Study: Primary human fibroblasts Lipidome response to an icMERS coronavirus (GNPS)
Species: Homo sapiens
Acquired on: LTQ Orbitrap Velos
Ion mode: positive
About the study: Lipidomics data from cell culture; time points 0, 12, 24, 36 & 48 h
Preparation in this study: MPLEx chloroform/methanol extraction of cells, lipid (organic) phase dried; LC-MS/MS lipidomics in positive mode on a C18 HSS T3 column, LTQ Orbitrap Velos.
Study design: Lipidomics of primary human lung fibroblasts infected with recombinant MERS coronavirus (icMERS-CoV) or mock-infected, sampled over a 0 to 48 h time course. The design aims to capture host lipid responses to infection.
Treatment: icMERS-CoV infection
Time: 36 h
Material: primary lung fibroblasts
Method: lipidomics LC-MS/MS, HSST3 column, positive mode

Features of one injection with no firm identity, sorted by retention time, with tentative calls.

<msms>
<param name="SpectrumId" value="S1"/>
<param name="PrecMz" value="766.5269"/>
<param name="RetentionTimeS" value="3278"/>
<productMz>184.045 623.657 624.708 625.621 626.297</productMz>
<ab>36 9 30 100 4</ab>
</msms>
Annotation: Tentative composition C43H75NO8P+. What was isolated is the M+2 isotope of that ion.

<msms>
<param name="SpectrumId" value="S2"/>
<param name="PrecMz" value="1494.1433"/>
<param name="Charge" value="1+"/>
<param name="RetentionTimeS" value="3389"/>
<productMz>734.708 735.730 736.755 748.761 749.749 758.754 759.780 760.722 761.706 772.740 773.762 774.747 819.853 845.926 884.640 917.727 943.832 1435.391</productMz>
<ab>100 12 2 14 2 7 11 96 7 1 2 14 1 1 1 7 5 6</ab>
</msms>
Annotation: Tentative composition C80H164N2NaO16P2+. This ion alone may not settle the call. Much of the strong signal is not assigned to this ion.

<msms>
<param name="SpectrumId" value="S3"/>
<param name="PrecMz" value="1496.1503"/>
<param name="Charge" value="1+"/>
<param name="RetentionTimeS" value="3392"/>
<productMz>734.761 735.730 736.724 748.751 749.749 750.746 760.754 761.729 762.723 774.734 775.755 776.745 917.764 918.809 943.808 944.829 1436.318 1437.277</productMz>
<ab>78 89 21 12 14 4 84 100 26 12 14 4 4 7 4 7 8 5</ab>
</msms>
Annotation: Tentative composition C82H165N2O16P2+. This ion alone may not settle the call. Much of the strong signal is not assigned to this ion.

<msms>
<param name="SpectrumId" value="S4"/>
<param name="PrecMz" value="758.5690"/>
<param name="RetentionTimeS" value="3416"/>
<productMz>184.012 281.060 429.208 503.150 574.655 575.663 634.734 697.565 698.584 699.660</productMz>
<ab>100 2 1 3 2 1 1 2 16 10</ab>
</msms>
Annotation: Candidate ion formulas, none certain: C42H81NO8P+ (score 0.30, explains 63%).

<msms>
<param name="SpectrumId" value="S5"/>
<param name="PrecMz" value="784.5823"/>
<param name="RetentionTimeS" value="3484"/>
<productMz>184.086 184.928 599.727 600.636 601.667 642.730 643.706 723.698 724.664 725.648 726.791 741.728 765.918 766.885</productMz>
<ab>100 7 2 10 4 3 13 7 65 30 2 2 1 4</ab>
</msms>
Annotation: Tentative composition C44H83NO8P+. Much of the strong signal is not assigned to this ion.

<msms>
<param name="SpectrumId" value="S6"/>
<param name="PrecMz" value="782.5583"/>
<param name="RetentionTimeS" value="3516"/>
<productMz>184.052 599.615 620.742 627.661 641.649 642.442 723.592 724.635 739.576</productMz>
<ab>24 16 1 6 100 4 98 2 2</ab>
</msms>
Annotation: Tentative composition C42H82NNaO8P+. A better scan would help confirm this.

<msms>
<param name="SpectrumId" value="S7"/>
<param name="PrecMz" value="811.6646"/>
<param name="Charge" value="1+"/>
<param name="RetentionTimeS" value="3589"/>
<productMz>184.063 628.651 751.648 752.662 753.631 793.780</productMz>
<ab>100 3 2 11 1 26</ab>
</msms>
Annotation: Tentative composition C47H92N2O6P+. A better scan would help confirm this. Confidence 0.52.

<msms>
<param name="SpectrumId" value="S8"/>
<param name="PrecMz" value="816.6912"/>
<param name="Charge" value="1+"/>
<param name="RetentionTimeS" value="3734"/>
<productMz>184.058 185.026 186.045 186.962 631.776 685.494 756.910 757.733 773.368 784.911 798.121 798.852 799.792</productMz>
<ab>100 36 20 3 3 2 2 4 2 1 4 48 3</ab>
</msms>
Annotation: Tentative composition C46H95N3O6P+. A better scan would help confirm this.

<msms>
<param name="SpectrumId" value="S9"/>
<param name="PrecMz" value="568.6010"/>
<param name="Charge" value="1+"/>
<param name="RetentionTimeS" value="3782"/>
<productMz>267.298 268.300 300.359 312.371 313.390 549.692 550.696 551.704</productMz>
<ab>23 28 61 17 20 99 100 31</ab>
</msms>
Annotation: Tentative composition C37H78NO2+.

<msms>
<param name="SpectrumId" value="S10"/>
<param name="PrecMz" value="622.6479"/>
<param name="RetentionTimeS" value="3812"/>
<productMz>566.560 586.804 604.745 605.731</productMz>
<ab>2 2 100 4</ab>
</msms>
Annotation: Tentative composition C41H84NO2+.

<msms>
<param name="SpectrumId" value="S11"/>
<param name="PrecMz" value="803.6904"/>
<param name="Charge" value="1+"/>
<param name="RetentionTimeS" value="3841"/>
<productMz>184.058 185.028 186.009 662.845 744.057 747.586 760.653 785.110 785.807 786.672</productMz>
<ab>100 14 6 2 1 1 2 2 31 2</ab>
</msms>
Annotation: Tentative composition C46H94N2O6P+. What was isolated is the M+2 isotope of that ion.

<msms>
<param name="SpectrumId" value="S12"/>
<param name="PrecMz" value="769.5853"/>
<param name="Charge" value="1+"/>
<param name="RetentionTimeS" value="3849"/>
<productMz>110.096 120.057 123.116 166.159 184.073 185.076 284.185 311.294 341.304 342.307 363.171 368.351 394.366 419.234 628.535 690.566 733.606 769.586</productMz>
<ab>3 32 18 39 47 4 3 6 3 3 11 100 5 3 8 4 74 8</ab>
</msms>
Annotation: Neutral losses: HCl to 733.606. By mass alone: 166.159 C11H20N+, 123.116 C9H15+.

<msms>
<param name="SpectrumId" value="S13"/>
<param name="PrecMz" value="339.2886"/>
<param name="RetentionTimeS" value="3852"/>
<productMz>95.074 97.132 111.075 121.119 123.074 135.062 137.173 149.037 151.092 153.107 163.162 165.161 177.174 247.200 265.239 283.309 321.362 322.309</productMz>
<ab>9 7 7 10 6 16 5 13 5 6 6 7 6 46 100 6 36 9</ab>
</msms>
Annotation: Composition C21H39O3+; not identified further. A better scan would help confirm this.

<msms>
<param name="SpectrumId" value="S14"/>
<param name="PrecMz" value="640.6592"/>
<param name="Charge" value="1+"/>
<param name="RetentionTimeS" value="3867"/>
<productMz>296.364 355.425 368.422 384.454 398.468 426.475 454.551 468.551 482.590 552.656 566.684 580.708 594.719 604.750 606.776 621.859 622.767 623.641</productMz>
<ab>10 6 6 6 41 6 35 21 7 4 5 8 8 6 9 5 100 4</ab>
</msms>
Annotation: Tentative composition C41H86NO3+. A better scan would help confirm this.

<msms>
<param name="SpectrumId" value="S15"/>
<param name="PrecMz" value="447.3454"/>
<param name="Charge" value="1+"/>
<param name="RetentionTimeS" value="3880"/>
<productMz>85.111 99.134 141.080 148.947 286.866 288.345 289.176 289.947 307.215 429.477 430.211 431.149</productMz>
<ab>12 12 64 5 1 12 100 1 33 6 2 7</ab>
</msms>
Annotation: Tentative composition C28H47O4+. Much of the strong signal is not assigned to this ion.

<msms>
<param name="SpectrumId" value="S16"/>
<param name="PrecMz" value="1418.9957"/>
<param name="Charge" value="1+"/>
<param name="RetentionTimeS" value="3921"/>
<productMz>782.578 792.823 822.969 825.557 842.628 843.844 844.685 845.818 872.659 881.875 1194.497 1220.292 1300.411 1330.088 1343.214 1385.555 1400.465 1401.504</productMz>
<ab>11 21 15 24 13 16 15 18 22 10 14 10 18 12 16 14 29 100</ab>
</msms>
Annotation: Tentative composition C77H144NO17P2+. What was isolated is the M+2 isotope of that ion.

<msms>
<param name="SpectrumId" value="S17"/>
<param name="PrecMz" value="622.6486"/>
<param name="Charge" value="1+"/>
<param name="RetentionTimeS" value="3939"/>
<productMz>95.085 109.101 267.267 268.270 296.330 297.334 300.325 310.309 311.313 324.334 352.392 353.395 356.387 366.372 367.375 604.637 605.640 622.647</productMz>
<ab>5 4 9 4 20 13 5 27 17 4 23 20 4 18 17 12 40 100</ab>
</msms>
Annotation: Composition C41H84NO2+; not identified further. Confidence 0.94.
Annotated peaks: 622.647 C41H84NO2+ (precursor); 604.637 C41H82NO+ (loss of H2O); 366.372 C24H48NO+; 356.387 C23H50NO+; 352.392 C24H50N+; 310.309 C20H40NO+; 300.325 C19H42NO+; 296.330 C20H42N+; 267.267 C18H35O+; 109.101 C8H13+; 95.085 C7H11+

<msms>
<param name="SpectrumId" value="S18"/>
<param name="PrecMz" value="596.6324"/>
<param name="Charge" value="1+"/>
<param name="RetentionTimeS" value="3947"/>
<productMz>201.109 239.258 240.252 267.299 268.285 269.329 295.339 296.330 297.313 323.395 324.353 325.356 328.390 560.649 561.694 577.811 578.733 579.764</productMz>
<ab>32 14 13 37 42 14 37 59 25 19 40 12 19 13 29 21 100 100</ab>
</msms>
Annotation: Tentative composition C39H82NO2+.

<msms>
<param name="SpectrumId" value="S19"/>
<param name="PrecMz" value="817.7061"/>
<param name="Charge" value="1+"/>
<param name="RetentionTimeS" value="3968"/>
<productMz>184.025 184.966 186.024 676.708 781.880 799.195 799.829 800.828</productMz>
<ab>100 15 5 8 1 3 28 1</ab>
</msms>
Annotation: Tentative composition C47H96N2O6P+. What was isolated is the M+2 isotope of that ion.

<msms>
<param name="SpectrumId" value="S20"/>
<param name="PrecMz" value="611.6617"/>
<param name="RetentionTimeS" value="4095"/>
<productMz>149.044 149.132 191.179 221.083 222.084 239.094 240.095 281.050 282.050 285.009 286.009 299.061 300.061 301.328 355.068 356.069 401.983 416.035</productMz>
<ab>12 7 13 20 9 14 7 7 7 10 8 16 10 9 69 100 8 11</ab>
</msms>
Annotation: By mass alone: 149.132 C11H17+.

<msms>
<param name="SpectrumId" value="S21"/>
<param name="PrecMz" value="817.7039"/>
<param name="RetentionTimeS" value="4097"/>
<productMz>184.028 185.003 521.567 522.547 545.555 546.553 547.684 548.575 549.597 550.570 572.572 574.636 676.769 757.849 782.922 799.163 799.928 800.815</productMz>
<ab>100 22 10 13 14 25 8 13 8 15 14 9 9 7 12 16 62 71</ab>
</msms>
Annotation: Tentative composition C47H96N2O6P+. What was isolated is the M+2 isotope of that ion.

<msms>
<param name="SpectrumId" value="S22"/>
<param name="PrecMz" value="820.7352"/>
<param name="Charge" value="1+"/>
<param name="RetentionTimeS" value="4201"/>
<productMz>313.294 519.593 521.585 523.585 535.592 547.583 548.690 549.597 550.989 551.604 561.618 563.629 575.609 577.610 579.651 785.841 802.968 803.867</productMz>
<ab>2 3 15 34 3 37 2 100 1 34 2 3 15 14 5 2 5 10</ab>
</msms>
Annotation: C51H98NO6+; most likely C51H94O6 as [M+NH4]+. No structure assigned. Class: Glycerolipids. A better scan would help confirm this. Confidence 0.90.
Annotated peaks: 575.609 C40H79O+; 549.597 C38H77O+; 547.583 C38H75O+

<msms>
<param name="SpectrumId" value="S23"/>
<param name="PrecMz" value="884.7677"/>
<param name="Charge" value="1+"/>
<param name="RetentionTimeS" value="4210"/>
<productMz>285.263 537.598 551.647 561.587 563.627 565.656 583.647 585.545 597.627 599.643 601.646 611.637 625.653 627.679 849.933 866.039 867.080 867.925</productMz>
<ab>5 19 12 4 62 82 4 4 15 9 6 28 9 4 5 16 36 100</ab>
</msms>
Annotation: Tentative composition C56H102NO6+.

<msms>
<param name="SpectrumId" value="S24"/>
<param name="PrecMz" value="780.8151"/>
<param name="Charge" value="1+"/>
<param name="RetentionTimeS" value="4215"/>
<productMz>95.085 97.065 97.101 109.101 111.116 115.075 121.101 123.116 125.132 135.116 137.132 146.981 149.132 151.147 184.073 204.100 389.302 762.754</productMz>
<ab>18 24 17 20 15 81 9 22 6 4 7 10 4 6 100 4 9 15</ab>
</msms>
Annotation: By mass alone: 151.147 C11H19+, 137.132 C10H17+, 125.132 C9H17+, 123.116 C9H15+, 121.101 C9H13+, 111.116 C8H15+, 109.101 C8H13+, 97.101 C7H13+, 95.085 C7H11+.

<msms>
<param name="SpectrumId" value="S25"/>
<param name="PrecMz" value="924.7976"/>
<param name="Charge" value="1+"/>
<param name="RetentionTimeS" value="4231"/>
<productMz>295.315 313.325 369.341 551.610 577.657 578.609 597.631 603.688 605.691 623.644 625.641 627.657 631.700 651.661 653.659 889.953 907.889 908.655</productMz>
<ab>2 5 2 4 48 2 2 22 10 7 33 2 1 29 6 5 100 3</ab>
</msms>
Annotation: Tentative composition C59H106NO6+.
